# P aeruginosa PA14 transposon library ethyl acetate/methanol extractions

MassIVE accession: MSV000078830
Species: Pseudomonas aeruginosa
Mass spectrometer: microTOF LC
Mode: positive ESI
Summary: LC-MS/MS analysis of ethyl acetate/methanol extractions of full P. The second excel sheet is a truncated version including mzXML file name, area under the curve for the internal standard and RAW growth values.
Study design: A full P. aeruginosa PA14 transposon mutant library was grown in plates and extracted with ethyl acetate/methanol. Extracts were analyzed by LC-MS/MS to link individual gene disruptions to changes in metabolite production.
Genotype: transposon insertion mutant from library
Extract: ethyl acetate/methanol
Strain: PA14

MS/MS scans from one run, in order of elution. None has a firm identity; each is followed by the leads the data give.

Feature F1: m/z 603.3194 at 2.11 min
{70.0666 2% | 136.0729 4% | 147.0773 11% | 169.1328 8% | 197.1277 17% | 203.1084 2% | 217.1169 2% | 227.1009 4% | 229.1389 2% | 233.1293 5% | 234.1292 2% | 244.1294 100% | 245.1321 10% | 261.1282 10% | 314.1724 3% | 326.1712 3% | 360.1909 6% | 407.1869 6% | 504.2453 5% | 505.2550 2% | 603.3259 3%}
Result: Likely CC(C)C(N)C(=O)N1CCCC1C(=O)NC(Cc1ccc(O)cc1)C(=O)N1CCCC1C(=O)NC(CCC(N)=O)C(=O)O or a close isomer (C29H42N6O8, [M+H]+). This scan alone may not settle the call. Estimated probability 0.73.
Structure candidates for C29H42N6O8 [M+H]+, most likely first: CC(C)C(N)C(=O)N1CCCC1C(=O)NC(Cc1ccc(O)cc1)C(=O)N1CCCC1C(=O)NC(CCC(N)=O)C(=O)O, p=0.73 | other, p=0.27

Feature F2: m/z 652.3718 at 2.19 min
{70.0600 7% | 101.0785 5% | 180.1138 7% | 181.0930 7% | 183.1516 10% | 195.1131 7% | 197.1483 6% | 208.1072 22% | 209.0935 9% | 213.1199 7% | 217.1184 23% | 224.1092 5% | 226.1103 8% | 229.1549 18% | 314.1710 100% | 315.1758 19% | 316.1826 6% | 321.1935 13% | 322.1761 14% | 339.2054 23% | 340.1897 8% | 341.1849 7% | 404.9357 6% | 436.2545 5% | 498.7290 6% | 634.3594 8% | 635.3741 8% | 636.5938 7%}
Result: C30H50N7O9+; most likely C30H49N7O9 as [M+H]+. No structure assigned. Likely class: Polypeptides. Estimated probability 0.82.
Structure candidates for C30H49N7O9 [M+H]+, most likely first: CC(C)CC(NC(=O)C1CCCN1C(=O)C(N)CCC(N)=O)C(=O)N1CCCC1C(=O)N1CCCC1C(=O)NC(C(=O)O)C(C)O (in silico), p=0.13 | other, p=0.87

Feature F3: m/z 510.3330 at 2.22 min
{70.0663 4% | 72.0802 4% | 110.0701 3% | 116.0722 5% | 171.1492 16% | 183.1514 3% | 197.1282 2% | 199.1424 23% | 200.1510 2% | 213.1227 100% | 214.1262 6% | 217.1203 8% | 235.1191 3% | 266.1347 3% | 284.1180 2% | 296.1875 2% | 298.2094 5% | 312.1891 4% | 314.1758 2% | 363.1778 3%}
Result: Likely CC(C)C(N)C(=O)NC(C(=O)NC(C(=O)N1CCCC1C(=O)N1CCCC1C(=O)O)C(C)C)C(C)C or a close isomer (C25H43N5O6, [M+H]+). Likely class: Polypeptides. Estimated probability 0.72.
Structure candidates for C25H43N5O6 [M+H]+, most likely first: CC(C)C(N)C(=O)NC(C(=O)NC(C(=O)N1CCCC1C(=O)N1CCCC1C(=O)O)C(C)C)C(C)C, p=0.72 | other, p=0.28

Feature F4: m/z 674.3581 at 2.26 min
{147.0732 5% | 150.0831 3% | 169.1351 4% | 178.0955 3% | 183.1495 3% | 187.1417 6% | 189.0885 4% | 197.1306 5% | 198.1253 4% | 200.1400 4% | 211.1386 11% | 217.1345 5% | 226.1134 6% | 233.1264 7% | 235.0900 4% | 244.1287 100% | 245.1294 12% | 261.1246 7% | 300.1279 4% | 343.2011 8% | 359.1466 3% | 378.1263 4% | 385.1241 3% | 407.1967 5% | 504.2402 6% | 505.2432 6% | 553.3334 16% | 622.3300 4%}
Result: Best ion formula, uncertain: C30H49N7NaO9+. This ion alone may not settle the call. Estimated probability 0.59.

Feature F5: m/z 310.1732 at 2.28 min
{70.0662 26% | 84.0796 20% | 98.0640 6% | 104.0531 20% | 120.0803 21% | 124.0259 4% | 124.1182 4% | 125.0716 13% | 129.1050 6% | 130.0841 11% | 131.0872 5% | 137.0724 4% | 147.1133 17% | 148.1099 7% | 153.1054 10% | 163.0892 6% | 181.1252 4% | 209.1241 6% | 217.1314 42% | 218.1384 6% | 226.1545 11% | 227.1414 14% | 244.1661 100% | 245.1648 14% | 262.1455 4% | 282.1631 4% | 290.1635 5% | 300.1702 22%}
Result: Best ion formula, uncertain: C19H21FN3+. This scan alone may not settle the call. Some main peaks are unassigned, so the spectrum may be mixed.

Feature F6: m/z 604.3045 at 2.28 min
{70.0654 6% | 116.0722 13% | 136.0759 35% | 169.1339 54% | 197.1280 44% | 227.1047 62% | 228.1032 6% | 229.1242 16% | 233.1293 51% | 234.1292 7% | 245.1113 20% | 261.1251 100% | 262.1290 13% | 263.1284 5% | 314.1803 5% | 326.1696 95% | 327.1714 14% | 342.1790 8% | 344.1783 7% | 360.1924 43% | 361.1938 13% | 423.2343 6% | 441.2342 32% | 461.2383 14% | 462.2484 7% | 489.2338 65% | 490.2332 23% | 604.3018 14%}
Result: C29H42N5O9+; most likely C29H41N5O9 as [M+H]+. No structure assigned. This scan alone may not settle the call. Estimated probability 0.89.
Structure candidates for C29H41N5O9 [M+H]+, most likely first: beta-casochemotide-1, CC(C)C(NC(=O)C1CCCN1C(=O)C(N)Cc1ccc(O)cc1)C(=O)NC(CCC(=O)O)C(=O)N1CCCC1C(=O)O, p=0.43 | other, p=0.57

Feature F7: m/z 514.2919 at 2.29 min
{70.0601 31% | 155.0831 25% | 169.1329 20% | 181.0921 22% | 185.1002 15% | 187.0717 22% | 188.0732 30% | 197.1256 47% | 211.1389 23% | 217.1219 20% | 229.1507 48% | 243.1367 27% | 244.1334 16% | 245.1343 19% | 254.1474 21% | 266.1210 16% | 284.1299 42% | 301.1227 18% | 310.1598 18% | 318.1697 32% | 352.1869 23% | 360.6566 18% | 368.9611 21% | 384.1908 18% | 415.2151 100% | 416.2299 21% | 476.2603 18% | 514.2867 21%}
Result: C23H40N5O8+; most likely C23H39N5O8 as [M+H]+. No structure assigned. This scan alone may not settle the call. Estimated probability 0.83.

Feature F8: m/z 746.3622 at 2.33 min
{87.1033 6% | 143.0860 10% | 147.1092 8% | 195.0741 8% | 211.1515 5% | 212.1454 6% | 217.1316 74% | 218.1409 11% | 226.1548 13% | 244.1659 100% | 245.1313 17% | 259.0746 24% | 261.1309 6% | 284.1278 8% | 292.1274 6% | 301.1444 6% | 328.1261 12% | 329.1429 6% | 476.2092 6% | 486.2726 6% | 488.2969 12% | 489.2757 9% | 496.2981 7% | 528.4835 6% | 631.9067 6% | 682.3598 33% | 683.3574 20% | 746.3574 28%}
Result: C35H52N7O9S+; most likely C35H51N7O9S as [M+H]+. No structure assigned. This scan alone may not settle the call. Estimated probability 0.77.
Structure candidates for C35H51N7O9S [M+H]+, most likely first: CS(=O)CCC(NC(=O)C1CCC(=O)N1)C(=O)N1CCCC1C(=O)NC(Cc1ccccc1)C(=O)N1CCCC1C(=O)NC(CCCCN)C(=O)O (in silico), p=0.16 | other, p=0.84

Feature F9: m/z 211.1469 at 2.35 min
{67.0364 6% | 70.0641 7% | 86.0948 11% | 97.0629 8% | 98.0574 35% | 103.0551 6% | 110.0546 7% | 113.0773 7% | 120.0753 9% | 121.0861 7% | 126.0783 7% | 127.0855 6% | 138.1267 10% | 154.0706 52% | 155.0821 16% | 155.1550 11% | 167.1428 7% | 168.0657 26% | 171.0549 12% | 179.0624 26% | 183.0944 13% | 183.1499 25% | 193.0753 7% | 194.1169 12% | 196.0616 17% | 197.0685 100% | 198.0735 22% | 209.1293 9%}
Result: Best ion formula, uncertain: C11H19N2O2+. This scan alone may not settle the call. Some main peaks are unassigned, so the spectrum may be mixed.

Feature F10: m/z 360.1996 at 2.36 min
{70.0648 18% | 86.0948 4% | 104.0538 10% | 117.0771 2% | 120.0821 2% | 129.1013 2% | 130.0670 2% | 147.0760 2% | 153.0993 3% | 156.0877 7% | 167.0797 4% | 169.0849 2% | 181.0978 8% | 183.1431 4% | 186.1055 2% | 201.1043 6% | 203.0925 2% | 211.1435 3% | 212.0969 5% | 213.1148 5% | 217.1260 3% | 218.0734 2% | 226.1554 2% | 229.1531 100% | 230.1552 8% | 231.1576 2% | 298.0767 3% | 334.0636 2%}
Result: Best ion formula, uncertain: C16H30N3O4S+. This scan alone may not settle the call. Estimated probability 0.61.
Structure candidates for C16H29N3O4S [M+H]+, most likely first: Met-Pro-Ile, CCC(C)C(NC(=O)C1CCCN1C(=O)C(N)CCSC)C(=O)O, p=0.17 | Met-Pro-Leu, CSCCC(N)C(=O)N1CCCC1C(=O)NC(CC(C)C)C(=O)O, p=0.05 | Met-Ile-Pro, CCC(C)C(NC(=O)C(N)CCSC)C(=O)N1CCCC1C(=O)O, p=0.04 | CSCCC(N)C(=O)N1CCC(C(=O)NC(C(=O)O)C(C)C)CC1, p=0.03 | other, p=0.71

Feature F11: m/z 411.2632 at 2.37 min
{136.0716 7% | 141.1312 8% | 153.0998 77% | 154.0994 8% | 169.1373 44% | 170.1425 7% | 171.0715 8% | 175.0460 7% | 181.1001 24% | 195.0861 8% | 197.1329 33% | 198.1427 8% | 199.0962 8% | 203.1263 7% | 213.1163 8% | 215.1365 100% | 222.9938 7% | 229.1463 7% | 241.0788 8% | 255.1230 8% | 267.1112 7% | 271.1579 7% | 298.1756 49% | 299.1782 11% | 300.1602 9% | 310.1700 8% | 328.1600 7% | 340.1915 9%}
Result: Best ion formula, uncertain: C20H35N4O5+. This scan alone may not settle the call. Estimated probability 0.65.
Structure candidates for C20H34N4O5 [M+H]+, most likely first: CC(C)C(N)C(=O)NC(C(=O)N1CCCC1C(=O)N1CCCC1C(=O)O)C(C)C, p=0.27 | other, p=0.73

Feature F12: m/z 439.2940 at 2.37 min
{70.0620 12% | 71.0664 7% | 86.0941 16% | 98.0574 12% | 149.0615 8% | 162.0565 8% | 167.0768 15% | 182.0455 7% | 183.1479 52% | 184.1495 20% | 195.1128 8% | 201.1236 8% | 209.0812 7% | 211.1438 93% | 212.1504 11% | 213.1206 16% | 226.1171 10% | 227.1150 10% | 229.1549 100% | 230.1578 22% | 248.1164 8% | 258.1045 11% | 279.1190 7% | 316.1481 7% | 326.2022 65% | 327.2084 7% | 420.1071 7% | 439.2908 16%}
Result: Best ion formula, uncertain: C22H39N4O5+. Estimated probability 0.56.
Structure candidates for C22H38N4O5 [M+H]+, most likely first: CC(C)CC(N)C(=O)N1CCCC1C(=O)N1CCCC1C(=O)NC(CC(C)C)C(=O)O, p=0.05 | CCC(C)C(N)C(=O)N1CCCC1C(=O)N1CCCC1C(=O)NC(C(=O)O)C(C)CC (in silico), p=0.04 | CCC(C)C(NC(=O)C1CCCN1C(=O)C1CCCN1C(=O)C(N)CC(C)C)C(=O)O (in silico), p=0.03 | other, p=0.88

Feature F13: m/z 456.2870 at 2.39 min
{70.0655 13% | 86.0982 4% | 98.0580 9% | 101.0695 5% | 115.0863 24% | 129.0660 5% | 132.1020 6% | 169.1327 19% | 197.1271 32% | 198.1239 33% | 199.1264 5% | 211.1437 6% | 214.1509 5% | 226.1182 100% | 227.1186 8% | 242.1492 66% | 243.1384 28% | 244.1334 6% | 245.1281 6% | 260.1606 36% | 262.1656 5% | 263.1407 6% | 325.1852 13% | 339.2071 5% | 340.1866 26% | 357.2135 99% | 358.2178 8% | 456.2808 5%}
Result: C21H38N5O6+; most likely C21H37N5O6 as [M+H]+. No structure assigned. This scan alone may not settle the call. Estimated probability 0.85.
Structure candidates for C21H37N5O6 [M+H]+, most likely first: CC(C)CC(NC(=O)C(CCC(N)=O)NC(=O)C1CCCN1C(=O)C(N)C(C)C)C(=O)O (in silico), p=0.12 | CCC(C)C(NC(=O)C(CCC(N)=O)NC(=O)C1CCCN1C(=O)C(N)C(C)C)C(=O)O (in silico), p=0.04 | other, p=0.84

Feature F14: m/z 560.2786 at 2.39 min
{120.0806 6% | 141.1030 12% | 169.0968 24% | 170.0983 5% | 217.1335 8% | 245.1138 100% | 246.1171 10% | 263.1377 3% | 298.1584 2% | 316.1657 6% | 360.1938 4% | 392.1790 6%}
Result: Likely CC(N)C(=O)N1CCCC1C(=O)NC(Cc1ccccc1)C(=O)N1CCCC1C(=O)NC(CCC(=O)O)C(=O)O or a close isomer (C27H37N5O8, [M+H]+). Estimated probability 0.75.
Structure candidates for C27H37N5O8 [M+H]+, most likely first: CC(N)C(=O)N1CCCC1C(=O)NC(Cc1ccccc1)C(=O)N1CCCC1C(=O)NC(CCC(=O)O)C(=O)O, p=0.75 | other, p=0.25

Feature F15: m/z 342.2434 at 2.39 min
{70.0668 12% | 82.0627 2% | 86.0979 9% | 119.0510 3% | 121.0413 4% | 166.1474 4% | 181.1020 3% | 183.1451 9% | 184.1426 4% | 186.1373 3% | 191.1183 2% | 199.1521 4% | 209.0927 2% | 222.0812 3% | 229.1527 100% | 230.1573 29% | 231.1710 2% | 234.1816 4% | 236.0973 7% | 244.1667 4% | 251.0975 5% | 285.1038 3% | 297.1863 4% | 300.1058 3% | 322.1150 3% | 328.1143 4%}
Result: Ion formula C17H32N3O4+; adduct and structure open. This scan alone may not settle the call. Estimated probability 0.90.
Structure candidates for C17H31N3O4 [M+H]+, most likely first: diprotin A, CCC(C)C(N)C(=O)N1CCCC1C(=O)NC(C(=O)O)C(C)CC, p=0.16 | CCC(C)C(N)C(=O)N1CCC(C(=O)NC(C(=O)O)C(C)C)CC1, p=0.05 | CC(C)CC(N)C(=O)N1CCC(C(=O)NC(C(=O)O)C(C)C)CC1, p=0.03 | other, p=0.76

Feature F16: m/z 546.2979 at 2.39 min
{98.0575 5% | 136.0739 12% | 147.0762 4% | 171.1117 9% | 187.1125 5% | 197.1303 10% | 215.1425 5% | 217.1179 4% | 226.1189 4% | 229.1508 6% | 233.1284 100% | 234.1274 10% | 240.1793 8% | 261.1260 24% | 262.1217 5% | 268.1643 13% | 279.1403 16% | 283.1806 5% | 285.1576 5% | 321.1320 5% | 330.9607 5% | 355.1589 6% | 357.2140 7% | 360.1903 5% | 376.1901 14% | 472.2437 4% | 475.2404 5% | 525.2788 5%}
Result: C27H40N5O7+; most likely C27H39N5O7 as [M+H]+. No structure assigned. This scan alone may not settle the call. Estimated probability 0.73.
Structure candidates for C27H39N5O7 [M+H]+, most likely first: CC(N)C(=O)NC(C(=O)N1CCCC1C(=O)NC(Cc1ccc(O)cc1)C(=O)N1CCCC1C(=O)O)C(C)C, p=0.45 | other, p=0.55

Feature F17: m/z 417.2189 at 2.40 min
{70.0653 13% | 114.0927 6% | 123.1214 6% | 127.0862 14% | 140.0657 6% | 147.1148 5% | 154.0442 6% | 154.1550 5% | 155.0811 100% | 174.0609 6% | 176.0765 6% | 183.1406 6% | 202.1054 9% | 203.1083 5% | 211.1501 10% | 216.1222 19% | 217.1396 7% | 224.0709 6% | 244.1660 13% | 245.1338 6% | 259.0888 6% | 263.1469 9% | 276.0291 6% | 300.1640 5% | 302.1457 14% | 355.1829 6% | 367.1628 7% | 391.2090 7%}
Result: C21H29N4O5+; most likely C21H28N4O5 as [M+H]+. No structure assigned. This scan alone may not settle the call. Estimated probability 0.82.
Structure candidates for C21H28N4O5 [M+H]+, most likely first: NCC(=O)N1CCCC1C(=O)NC(Cc1ccccc1)C(=O)N1CCCC1C(=O)O (in silico), p=0.12 | other, p=0.88

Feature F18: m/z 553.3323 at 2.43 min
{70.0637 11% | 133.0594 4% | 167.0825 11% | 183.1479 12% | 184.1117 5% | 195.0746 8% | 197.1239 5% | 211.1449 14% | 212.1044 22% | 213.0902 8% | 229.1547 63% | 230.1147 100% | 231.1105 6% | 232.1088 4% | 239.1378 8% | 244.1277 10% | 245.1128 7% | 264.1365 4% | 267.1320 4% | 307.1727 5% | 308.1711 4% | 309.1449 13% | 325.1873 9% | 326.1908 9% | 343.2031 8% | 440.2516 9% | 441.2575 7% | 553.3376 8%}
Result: C26H45N6O7+; most likely C26H44N6O7 as [M+H]+. No structure assigned. This scan alone may not settle the call. Estimated probability 0.86.
Structure candidates for C26H44N6O7 [M+H]+, most likely first: CC(C)CC(N)C(=O)N1CCCC1C(=O)NC(C(=O)N1CCCC1C(=O)NC(CCC(N)=O)C(=O)O)C(C)C, p=0.30 | CCC(C)C(N)C(=O)N1CCCC1C(=O)NC(C(=O)N1CCCC1C(=O)NC(CCC(N)=O)C(=O)O)C(C)C (in silico), p=0.06 | other, p=0.64

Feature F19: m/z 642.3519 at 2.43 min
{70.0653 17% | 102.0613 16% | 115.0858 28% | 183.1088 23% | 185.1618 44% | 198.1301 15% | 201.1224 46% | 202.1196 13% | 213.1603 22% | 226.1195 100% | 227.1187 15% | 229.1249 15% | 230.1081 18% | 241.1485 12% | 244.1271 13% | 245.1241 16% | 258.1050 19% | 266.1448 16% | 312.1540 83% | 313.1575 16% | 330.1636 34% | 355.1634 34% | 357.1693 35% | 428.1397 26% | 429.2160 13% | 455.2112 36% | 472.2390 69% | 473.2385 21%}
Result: C28H48N7O10+; most likely C28H47N7O10 as [M+H]+. No structure assigned. Estimated probability 0.72.
